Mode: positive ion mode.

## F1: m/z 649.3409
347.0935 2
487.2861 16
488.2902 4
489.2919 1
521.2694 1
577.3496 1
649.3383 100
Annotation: C29H54NaO14+; most likely C29H54O14 as [M+Na]+. No structure assigned. Likely class: Glycerolipids. Estimated probability 0.98. Elutes at 512 s.
Peak assignments: 649.3383 = C29H54NaO14+ (precursor); 487.2861 = C23H44NaO9+; 347.0935 = C12H20NaO10+

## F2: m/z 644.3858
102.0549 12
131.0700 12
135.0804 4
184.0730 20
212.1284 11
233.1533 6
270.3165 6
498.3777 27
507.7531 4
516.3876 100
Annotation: Ion formula probably C29H58NO14+. Likely class: Glycerolipids. This ion alone may not settle the call. Estimated probability 0.90. Elutes at 513 s.
Peak assignments: 498.3777 = C28H52NO6+; 233.1533 = C15H21O2+; 184.0730 = C9H12O4+•; 131.0700 = C6H11O3+

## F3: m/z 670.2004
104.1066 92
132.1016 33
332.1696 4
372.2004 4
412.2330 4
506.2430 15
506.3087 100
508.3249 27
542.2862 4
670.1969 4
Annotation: By mass alone: 132.1016 C6H14NO2+, 104.1066 C5H14NO+. Commonly read as 104.1066 (choline), though other structures fit. Elutes at 515 s.

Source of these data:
Source given for the study: environmental samples
Instrument: LTQ Orbitrap Elite
Sample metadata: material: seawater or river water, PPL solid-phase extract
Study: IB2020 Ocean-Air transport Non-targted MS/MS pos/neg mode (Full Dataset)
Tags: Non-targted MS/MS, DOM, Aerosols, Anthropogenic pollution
